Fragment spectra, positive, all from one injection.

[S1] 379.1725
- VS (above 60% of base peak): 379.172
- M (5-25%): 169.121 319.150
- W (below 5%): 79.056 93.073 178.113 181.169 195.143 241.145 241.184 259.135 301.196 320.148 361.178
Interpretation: Ion formula probably C20H27O7+. A better scan would help confirm this. RT = 4.6 min

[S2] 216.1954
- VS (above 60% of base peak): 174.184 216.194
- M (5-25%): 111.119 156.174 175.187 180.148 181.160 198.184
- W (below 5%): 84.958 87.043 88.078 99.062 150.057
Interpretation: C12H26NO2+; most likely C12H25NO2 as [M+H]+. No structure assigned. A better scan would help confirm this. RT = 4.6 min.
Peak assignments: 216.194: precursor | 198.184: C12H24NO+ (loss of H2O) | 174.184: C10H24NO+ (loss of C2H2O) | 156.174: C10H22N+ (loss of C2H4O2) | 87.043: C4H7O2+ (loss of C8H19N)
Possible structures for C12H25NO2 [M+H]+ (probability): CC(=O)NCCCCCCCCCCO (in silico): 13% | CCCCCCCCN(CCO)C(C)=O (in silico): 4% | none of these: 83%

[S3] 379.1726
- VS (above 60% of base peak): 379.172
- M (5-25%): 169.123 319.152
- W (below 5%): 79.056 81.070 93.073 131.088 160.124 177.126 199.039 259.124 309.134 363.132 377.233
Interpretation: Ion formula probably C18H28NaO7+. RT = 4.6 min

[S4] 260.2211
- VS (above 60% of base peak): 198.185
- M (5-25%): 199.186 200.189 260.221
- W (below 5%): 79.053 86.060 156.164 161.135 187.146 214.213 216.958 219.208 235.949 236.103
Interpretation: C14H30NO3+; most likely C14H29NO3 as [M+H]+. No structure assigned. A better scan would help confirm this. RT = 4.6 min.
Peak assignments: 260.221: precursor | 198.185: C12H24NO+ (loss of C2H6O2) | 86.060: C4H8NO+ (loss of C10H22O2)
Possible structures for C14H29NO3 [M+H]+ (probability): N-[2-(2-hydroxyethoxy)ethyl]decanamide, CCCCCCCCCC(=O)NCCOCCO: 14% | N-[2-(2-hydroxyethoxy)ethyl]-N-octylacetamide, CCCCCCCCN(CCOCCO)C(C)=O: 5% | N-[3-(2-hydroxyethoxy)propyl]nonanamide, CCCCCCCCC(=O)NCCCOCCO: 4% | none of these: 77%

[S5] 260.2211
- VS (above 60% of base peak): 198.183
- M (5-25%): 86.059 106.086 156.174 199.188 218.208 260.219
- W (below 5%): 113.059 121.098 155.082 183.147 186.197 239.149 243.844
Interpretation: C14H30NO3+; most likely C14H29NO3 as [M+H]+. No structure assigned. A better scan would help confirm this. RT = 4.7 min.
Peak assignments: 260.219: precursor | 198.183: C12H24NO+ (loss of C2H6O2) | 156.174: C10H22N+ (loss of C4H8O3) | 106.086: C4H12NO2+ (loss of C10H18O) | 86.059: C4H8NO+ (loss of C10H22O2)
Possible structures for C14H29NO3 [M+H]+ (probability): N-[2-(2-hydroxyethoxy)ethyl]decanamide, CCCCCCCCCC(=O)NCCOCCO: 14% | N-[2-(2-hydroxyethoxy)ethyl]-N-octylacetamide, CCCCCCCCN(CCOCCO)C(C)=O: 5% | N-[3-(2-hydroxyethoxy)propyl]nonanamide, CCCCCCCCC(=O)NCCCOCCO: 4% | none of these: 77%

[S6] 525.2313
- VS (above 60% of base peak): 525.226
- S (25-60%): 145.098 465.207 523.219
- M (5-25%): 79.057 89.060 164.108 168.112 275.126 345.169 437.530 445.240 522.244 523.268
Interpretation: Ion formula probably C24H38NaO11+. A better scan would help confirm this. RT = 4.7 min

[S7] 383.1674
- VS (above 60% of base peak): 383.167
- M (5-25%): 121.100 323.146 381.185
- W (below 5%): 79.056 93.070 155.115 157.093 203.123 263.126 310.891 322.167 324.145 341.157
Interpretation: Ion formula probably C17H28NaO8+. A better scan would help confirm this. RT = 4.7 min

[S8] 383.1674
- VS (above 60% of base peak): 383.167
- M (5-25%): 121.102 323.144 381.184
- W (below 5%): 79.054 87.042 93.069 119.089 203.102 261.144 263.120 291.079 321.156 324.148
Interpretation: Ion formula probably C17H28NaO8+. A better scan would help confirm this. RT = 4.7 min

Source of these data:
Organism: Homo sapiens
Instrument: maXis impact HD
Sample: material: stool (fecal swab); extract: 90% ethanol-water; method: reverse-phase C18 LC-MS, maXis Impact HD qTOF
Title: American Gut Phase 1 - Metabolomics
